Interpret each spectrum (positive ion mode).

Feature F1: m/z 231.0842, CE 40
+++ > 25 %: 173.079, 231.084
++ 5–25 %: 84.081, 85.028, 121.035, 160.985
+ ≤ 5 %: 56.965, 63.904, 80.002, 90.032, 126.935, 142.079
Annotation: Small ions: 84.081 C5H10N+. No formula scored well. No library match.

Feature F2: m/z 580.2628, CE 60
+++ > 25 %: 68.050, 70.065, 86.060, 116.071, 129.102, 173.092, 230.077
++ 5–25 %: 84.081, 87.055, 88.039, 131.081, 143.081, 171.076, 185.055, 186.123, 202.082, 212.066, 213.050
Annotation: Small ions: 173.092 C7H13N2O3+, 171.076 C7H11N2O3+, 143.081 C6H11N2O2+, 131.081 C5H11N2O2+, 129.102 C6H13N2O+, 116.071 C5H10NO2+, 88.039 C3H6NO2+, 87.055 C3H7N2O+, 86.060 C4H8NO+, 84.081 C5H10N+, 70.065 C4H8N+, 68.050 C4H6N+. No formula scored well. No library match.

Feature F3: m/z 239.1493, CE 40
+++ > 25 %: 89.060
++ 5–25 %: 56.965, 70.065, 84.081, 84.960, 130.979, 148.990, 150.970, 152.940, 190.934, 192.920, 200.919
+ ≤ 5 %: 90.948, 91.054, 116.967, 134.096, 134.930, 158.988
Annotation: Small ions: 89.060 C4H9O2+, 84.081 C5H10N+, 70.065 C4H8N+. No formula scored well. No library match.

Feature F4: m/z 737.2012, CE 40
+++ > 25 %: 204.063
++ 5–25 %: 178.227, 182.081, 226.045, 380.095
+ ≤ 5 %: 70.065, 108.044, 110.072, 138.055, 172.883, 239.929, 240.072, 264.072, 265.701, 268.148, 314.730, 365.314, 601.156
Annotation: Best ion formula, uncertain: C30H38N2NaO18+. This scan alone may not settle the call. (p = 0.79).
Peak formulas, by exact mass: 380.095 C15H19NNaO9+ | 264.072 C9H14NO8+ | 240.072 C7H14NO8+ | 204.063 C9H11NNaO3+ | 182.081 C9H12NO3+ | 70.065 C4H8N+

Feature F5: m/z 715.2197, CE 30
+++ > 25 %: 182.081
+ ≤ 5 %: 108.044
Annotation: Best ion formula, uncertain: C30H39N2O18+. This ion alone may not settle the call. (p = 0.79).
Peak formulas, by exact mass: 182.081 C9H12NO3+

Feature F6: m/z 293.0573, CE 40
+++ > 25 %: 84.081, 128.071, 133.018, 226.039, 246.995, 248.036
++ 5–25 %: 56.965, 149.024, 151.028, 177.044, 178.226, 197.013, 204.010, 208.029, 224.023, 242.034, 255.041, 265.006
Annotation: Probably not a sample metabolite as such: calcium adduct ion, CaC13H14N2O2Na+. (p = 0.58).

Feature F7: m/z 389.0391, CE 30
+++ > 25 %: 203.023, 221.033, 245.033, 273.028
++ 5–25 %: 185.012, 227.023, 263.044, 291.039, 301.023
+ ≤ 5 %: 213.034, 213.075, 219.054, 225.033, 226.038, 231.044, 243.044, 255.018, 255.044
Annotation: Likely metal adduct ion. (p = 0.79).

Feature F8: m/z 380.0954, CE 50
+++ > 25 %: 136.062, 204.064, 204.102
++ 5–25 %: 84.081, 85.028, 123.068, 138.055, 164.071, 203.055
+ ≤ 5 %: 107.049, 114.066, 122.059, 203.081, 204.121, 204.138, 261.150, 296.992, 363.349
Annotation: Best ion formula, uncertain: C15H19NNaO9+. This ion alone may not settle the call.

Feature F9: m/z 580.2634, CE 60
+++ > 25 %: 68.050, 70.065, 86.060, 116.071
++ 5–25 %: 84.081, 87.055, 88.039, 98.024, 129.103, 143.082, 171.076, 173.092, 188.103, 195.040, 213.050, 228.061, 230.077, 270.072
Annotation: Small ions: 173.092 C7H13N2O3+, 171.076 C7H11N2O3+, 143.082 C6H11N2O2+, 129.103 C6H13N2O+, 116.071 C5H10NO2+, 98.024 C4H4NO2+, 88.039 C3H6NO2+, 87.055 C3H7N2O+, 86.060 C4H8NO+, 84.081 C5H10N+, 70.065 C4H8N+, 68.050 C4H6N+. Candidate ion formulas, none certain: C29H39N3NaO8+ 0.14. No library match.

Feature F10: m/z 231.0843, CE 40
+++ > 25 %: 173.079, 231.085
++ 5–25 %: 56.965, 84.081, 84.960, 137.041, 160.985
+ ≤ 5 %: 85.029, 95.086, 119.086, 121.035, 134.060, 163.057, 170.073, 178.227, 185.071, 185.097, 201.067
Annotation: Small ions: 119.086 C9H11+, 84.081 C5H10N+. No formula scored well. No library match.

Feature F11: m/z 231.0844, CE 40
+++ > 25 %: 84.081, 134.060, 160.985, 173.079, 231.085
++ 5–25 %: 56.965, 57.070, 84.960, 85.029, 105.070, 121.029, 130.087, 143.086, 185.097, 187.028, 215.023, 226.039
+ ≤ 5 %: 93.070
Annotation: Small ions: 143.086 C11H11+, 105.070 C8H9+, 93.070 C7H9+, 84.081 C5H10N+, 57.070 C4H9+. No formula scored well. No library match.

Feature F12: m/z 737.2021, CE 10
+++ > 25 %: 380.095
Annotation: Best ion formula, uncertain: C30H38N2NaO18+. This scan alone may not settle the call. (p = 0.79).
Peak formulas, by exact mass: 380.095 C15H19NNaO9+

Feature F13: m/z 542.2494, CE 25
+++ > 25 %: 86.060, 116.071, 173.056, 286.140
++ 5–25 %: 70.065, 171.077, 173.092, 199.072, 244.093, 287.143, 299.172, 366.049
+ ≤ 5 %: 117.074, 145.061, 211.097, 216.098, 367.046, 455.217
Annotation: Small ions: 173.092 C7H13N2O3+, 173.056 C6H9N2O4+, 171.077 C7H11N2O3+, 116.071 C5H10NO2+, 86.060 C4H8NO+, 70.065 C4H8N+. No formula scored well. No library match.

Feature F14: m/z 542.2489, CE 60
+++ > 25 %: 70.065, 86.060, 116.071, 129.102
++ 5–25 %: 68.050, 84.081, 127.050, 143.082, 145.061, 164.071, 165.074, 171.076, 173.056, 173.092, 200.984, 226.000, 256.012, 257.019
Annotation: Small ions: 173.092 C7H13N2O3+, 173.056 C6H9N2O4+, 171.076 C7H11N2O3+, 145.061 C5H9N2O3+, 143.082 C6H11N2O2+, 129.102 C6H13N2O+, 127.050 C5H7N2O2+, 116.071 C5H10NO2+, 86.060 C4H8NO+, 84.081 C5H10N+, 70.065 C4H8N+, 68.050 C4H6N+. No formula scored well. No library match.

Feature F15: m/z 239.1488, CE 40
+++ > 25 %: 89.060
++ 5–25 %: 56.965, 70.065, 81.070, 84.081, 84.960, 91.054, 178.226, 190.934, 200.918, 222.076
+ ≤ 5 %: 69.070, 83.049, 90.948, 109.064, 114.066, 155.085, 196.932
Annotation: Ion C10H23O6+, likely [M+H]+ of C10H22O6; structure open. This scan alone may not settle the call. (p = 0.90).
Structure candidates for C10H22O6 [M+H]+, most likely first: pentaethylene glycol, OCCOCCOCCOCCOCCO: 39% | other: 61%
Peak formulas, by exact mass: 109.064 C7H9O+ | 91.054 C7H7+ | 89.060 C4H9O2+ | 83.049 C5H7O+ | 81.070 C6H9+

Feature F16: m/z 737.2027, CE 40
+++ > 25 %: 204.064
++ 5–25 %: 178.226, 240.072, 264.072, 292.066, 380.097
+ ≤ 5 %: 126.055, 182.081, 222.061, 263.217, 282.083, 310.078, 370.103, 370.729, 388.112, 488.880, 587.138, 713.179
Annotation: Best ion formula, uncertain: C30H38N2NaO18+. This scan alone may not settle the call. (p = 0.79).
Peak formulas, by exact mass: 380.097 C15H19NNaO9+ | 292.066 C10H14NO9+ | 264.072 C9H14NO8+ | 240.072 C7H14NO8+ | 204.064 C9H11NNaO3+ | 182.081 C9H12NO3+ | 126.055 C6H8NO2+

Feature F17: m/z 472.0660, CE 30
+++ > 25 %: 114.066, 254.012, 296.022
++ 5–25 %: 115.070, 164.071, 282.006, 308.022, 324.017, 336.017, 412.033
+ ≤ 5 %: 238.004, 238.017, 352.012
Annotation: Small ions: 114.066 C4H8N3O+. Candidate ion formulas, none certain: C17H18N3O11S+ 0.20. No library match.

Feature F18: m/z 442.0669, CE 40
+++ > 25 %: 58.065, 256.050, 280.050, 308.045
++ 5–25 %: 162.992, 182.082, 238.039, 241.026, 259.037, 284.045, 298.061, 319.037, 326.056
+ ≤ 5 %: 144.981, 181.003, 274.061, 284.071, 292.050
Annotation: Likely metal adduct ion. (p = 0.58).

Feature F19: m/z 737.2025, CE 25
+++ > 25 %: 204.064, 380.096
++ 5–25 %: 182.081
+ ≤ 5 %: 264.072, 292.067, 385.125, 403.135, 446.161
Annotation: Best ion formula, uncertain: C30H38N2NaO18+. (p = 0.81).
Peak formulas, by exact mass: 380.096 C15H19NNaO9+ | 204.064 C9H11NNaO3+ | 182.081 C9H12NO3+

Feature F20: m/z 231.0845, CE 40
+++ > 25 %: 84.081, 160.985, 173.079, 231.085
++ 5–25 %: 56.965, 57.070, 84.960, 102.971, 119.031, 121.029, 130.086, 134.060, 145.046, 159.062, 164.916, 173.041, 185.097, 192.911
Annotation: Small ions: 84.081 C5H10N+, 57.070 C4H9+. No formula scored well. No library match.

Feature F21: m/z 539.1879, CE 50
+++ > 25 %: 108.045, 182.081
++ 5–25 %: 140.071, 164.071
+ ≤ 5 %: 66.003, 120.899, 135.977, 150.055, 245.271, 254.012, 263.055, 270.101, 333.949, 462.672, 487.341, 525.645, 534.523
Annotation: Small ions: 140.071 C7H10NO2+, 108.045 C6H6NO+. No formula scored well. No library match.

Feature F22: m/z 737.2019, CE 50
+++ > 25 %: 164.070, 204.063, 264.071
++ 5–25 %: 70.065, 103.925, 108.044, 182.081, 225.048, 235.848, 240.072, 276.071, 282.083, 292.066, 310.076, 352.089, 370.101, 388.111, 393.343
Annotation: Best ion formula, uncertain: C30H38N2NaO18+. This scan alone may not settle the call. (p = 0.79).
Peak formulas, by exact mass: 370.101 C15H18N2O9+• | 292.066 C10H14NO9+ | 282.083 C9H16NO9+ | 276.071 C10H14NO8+ | 264.071 C9H14NO8+ | 240.072 C7H14NO8+ | 225.048 C7H10N2NaO5+ | 204.063 C9H11NNaO3+ | 182.081 C9H12NO3+ | 164.070 C9H10NO2+ | 108.044 C6H6NO+ | 70.065 C4H8N+

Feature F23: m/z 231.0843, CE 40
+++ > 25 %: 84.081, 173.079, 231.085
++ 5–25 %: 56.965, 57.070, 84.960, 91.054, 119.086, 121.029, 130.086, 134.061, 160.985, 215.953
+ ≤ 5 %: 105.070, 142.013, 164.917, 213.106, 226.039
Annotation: Small ions: 119.086 C9H11+, 105.070 C8H9+, 91.054 C7H7+, 84.081 C5H10N+, 57.070 C4H9+. No formula scored well. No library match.

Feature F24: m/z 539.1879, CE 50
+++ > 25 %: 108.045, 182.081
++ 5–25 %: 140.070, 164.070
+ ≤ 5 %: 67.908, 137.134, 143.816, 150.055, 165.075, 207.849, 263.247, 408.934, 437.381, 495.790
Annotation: Candidate ion formulas, none certain: C24H31N2O12+ 0.59. Under C24H31N2O12+: peaks explained: 182.081 C9H12NO3+, 164.070 C9H10NO2+, 150.055 C8H8NO2+, 140.070 C7H10NO2+, 108.045 C6H6NO+. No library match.

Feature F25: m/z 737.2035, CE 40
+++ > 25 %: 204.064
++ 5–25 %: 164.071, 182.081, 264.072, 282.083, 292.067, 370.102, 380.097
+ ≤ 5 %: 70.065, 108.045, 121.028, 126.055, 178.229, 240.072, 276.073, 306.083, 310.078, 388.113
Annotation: Best ion formula, uncertain: C30H38N2NaO18+. This scan alone may not settle the call. (p = 0.79).
Peak formulas, by exact mass: 380.097 C17H18NO9+ | 292.067 C10H14NO9+ | 282.083 C9H16NO9+ | 276.073 C10H14NO8+ | 264.072 C9H14NO8+ | 240.072 C7H14NO8+ | 204.064 C9H11NNaO3+ | 182.081 C9H12NO3+ | 164.071 C9H10NO2+ | 70.065 C4H8N+

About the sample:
Source given for the study: Homo sapiens
Title: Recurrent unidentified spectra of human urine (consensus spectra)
